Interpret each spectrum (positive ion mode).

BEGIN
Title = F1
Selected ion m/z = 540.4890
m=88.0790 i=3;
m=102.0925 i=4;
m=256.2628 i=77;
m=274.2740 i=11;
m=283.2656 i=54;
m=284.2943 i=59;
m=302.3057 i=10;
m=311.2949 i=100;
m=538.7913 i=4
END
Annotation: Candidate ion formulas, none certain: C33H67NO2P+ (76% of fragment height). If right, neutral C33H66NO2P, [M+H]+. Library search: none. Eluted at 35.2 min.

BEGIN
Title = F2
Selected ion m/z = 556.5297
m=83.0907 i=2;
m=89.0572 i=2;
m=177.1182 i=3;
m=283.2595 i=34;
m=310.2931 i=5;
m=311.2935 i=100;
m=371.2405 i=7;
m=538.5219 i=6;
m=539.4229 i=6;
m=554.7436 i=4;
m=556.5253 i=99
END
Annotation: Tentative composition C34H70NO4+. Eluted at 35.3 min.
Chance of each structure for C34H66O4 [M+NH4]+: 3-tetradecanoyloxybutyl hexadecanoate, CCCCCCCCCCCCCCCC(=O)OCCC(C)OC(=O)CCCCCCCCCCCCC 0.08; 1-dodecanoyloxydecyl dodecanoate, CCCCCCCCCCCC(=O)OC(CCCCCCCCC)OC(=O)CCCCCCCCCCC 0.04; 1-O-pentadecan-7-yl 4-O-pentadecan-8-yl butanedioate, CCCCCCCCC(CCCCCC)OC(=O)CCC(=O)OC(CCCCCCC)CCCCCCC 0.04; dioctan-2-yl octadecanedioate, CCCCCCC(C)OC(=O)CCCCCCCCCCCCCCCCC(=O)OC(C)CCCCCC 0.03; not listed 0.81
Assigned peaks: m/z 311.2935 C20H39O2+; m/z 538.5219 C34H68NO3+ (H2O lost); m/z 556.5253 C34H70NO4+ precursor

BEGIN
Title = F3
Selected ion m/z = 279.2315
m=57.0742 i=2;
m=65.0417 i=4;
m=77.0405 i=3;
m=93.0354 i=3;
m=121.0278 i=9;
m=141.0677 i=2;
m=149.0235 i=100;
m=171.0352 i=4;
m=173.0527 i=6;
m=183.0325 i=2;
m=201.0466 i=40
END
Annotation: Tentative composition C18H31O2+. This spectrum alone may not be enough to confirm it. Some main peaks are unassigned, so the spectrum may be mixed. Eluted at 35.4 min.

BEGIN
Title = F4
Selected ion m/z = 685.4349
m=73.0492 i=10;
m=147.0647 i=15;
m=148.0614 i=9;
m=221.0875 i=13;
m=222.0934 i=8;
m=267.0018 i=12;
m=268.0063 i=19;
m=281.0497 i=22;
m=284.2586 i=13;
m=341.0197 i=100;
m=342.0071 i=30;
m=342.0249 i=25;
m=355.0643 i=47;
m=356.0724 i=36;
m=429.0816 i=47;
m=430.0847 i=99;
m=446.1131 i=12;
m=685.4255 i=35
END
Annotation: Likely siloxane background ion. Eluted at 35.4 min.

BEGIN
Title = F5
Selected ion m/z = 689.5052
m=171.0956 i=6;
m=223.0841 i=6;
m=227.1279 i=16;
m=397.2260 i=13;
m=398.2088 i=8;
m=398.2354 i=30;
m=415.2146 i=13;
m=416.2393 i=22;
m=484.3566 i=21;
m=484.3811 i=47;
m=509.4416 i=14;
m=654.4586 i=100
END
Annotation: Tentative composition C37H70NO10+. The selected precursor is its M+1 isotope peak. Eluted at 35.6 min.

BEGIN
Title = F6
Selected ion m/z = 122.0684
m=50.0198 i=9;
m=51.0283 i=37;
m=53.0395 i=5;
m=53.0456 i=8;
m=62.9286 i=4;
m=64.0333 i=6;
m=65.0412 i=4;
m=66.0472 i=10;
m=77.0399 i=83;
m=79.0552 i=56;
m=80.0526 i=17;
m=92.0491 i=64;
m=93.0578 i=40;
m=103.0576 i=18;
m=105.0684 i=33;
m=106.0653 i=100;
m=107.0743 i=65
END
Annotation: By mass alone: 53.0395 C4H5+. No formula scored well. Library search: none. Eluted at 35.6 min.

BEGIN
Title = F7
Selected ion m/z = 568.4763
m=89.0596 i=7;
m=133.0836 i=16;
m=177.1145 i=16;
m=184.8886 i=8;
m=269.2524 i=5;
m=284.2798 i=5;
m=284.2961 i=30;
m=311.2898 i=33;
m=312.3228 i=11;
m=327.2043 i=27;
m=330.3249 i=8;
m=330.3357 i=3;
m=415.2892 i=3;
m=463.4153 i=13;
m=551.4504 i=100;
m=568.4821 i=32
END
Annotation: Tentative composition C30H66NO8+. This spectrum alone may not be enough to confirm it. Eluted at 35.7 min.
Assigned peaks: m/z 284.2961 C18H38NO+; m/z 551.4504 C30H63O8+ (NH3 lost); m/z 568.4821 C30H66NO8+ precursor

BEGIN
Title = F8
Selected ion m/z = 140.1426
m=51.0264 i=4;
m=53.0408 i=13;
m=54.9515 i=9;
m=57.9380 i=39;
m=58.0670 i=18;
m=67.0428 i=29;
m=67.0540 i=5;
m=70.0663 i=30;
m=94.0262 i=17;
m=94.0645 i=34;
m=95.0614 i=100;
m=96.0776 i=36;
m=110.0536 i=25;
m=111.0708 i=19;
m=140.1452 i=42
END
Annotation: By mass alone: 70.0663 C4H8N+. No formula scored well. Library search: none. Eluted at 35.9 min.

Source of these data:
Source given for the study: vinegar
Mass spectrometer: Agilent 5977B,  TripleTOF5600
Material: commercial vinegar
Title: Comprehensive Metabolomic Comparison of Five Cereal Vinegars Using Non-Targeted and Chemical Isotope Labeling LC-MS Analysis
